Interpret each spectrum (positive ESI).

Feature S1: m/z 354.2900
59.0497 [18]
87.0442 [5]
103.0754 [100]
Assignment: Fragments with one fitting formula: 103.0754 C5H11O2+, 59.0497 C3H7O+. No formula scored well. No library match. Observed at 9.4 min.

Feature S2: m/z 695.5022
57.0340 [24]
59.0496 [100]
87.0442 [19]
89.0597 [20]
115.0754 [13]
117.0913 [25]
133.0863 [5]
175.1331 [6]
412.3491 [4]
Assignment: Ranked ion formulas (unconfirmed): C47H67O4+ (84% of fragment height). If right, neutral C47H66O4, [M+H]+. If C47H67O4+: fragment formulas: 175.1331 C9H19O3+, 117.0913 C6H13O2+, 115.0754 C6H11O2+, 87.0442 C4H7O2+, 59.0496 C3H7O+, 57.0340 C3H5O+. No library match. Observed at 9.5 min.

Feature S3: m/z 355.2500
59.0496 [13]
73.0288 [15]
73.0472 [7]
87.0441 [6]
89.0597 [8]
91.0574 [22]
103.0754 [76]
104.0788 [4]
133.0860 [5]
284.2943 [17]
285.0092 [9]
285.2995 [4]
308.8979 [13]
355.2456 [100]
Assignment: Fragments with one fitting formula: 133.0860 C6H13O3+, 103.0754 C5H11O2+, 89.0597 C4H9O2+, 87.0441 C4H7O2+, 73.0288 C3H5O2+, 59.0496 C3H7O+. No formula scored well. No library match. Observed at 9.3 min.

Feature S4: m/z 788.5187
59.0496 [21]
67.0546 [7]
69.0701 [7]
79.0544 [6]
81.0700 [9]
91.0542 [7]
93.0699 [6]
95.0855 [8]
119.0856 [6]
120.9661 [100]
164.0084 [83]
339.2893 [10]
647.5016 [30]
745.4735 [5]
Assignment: Composition C43H76NNaO8P+; not identified further. Class: Glycerophospholipids. Observed at 9.3 min.
Fragment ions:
- 59.0496 C3H7O+
- 67.0546 C5H7+
- 69.0701 C5H9+
- 79.0544 C6H7+
- 81.0700 C6H9+
- 91.0542 C7H7+
- 93.0699 C7H9+
- 95.0855 C7H11+
- 119.0856 C9H11+
- 164.0084 C2H8NNaO4P+
- 339.2893 C21H39O3+

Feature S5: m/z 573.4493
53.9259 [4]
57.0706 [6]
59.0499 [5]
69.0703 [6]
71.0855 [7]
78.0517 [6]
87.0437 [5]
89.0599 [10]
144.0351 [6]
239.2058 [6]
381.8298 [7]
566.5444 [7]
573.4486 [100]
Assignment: Best ion formula, uncertain: C34H62NaO5+. This scan alone may not settle the call. Observed at 9.4 min.
Fragment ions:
- 57.0706 C4H9+
- 59.0499 C3H7O+
- 69.0703 C5H9+
- 71.0855 C5H11+
- 87.0437 C4H7O2+
- 573.4486 C34H62NaO5+ (precursor)

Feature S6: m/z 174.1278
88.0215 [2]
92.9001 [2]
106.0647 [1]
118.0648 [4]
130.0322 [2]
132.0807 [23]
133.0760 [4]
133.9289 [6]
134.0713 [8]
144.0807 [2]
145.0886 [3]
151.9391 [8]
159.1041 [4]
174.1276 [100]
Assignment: [M+H]+ of C12H15N; best candidate, uncertain: 2,2,4-Trimethyl-1,2-dihydroquinoline, CC1=CC(C)(C)Nc2ccccc21. Observed at 9.4 min.
Fragment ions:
- 106.0647 C7H8N+
- 118.0648 C8H8N+
- 132.0807 C9H10N+
- 144.0807 C10H10N+
- 145.0886 C10H11N+•
- 159.1041 C11H13N+•
- 174.1276 C12H16N+ (precursor)
Ranked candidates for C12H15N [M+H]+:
- 2,2,4-Trimethyl-1,2-dihydroquinoline, CC1=CC(C)(C)Nc2ccccc21 0.62
- none of these 0.38

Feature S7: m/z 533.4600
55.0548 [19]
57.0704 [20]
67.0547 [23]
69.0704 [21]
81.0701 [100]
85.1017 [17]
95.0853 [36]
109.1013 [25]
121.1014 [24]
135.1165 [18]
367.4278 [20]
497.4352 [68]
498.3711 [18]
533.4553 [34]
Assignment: Fragments with one fitting formula: 135.1165 C10H15+, 121.1014 C9H13+, 109.1013 C8H13+, 95.0853 C7H11+, 85.1017 C6H13+, 81.0701 C6H9+, 69.0704 C5H9+, 67.0547 C5H7+, 57.0704 C4H9+, 55.0548 C4H7+. No formula scored well. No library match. Observed at 9.4 min.

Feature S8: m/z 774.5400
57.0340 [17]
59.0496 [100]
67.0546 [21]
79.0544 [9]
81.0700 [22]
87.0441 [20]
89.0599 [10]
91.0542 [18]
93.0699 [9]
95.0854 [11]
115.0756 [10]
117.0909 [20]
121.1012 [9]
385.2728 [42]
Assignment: Fragments with one fitting formula: 121.1012 C9H13+, 117.0909 C6H13O2+, 115.0756 C6H11O2+, 95.0854 C7H11+, 93.0699 C7H9+, 91.0542 C7H7+, 89.0599 C4H9O2+, 87.0441 C4H7O2+, 81.0700 C6H9+, 79.0544 C6H7+, 67.0546 C5H7+, 59.0496 C3H7O+, 57.0340 C3H5O+. Possible markers: 91.0542 (benzyl or tropylium). No formula scored well. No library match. Observed at 9.5 min.

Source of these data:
Source: Mus musculus
Mass spectrometer: Q Exactive
Study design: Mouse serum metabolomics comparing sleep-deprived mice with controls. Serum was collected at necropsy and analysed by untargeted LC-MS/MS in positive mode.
Sample metadata: material: serum; treatment: control (no sleep deprivation); strain: C57BL/6N; health: healthy; extract: methanol-water (4:1); method: C18 reverse phase, positive mode, Q Exactive
Title: ONR Primary - plasma
Keywords: sleep, GNPS, plasma, metabolomics
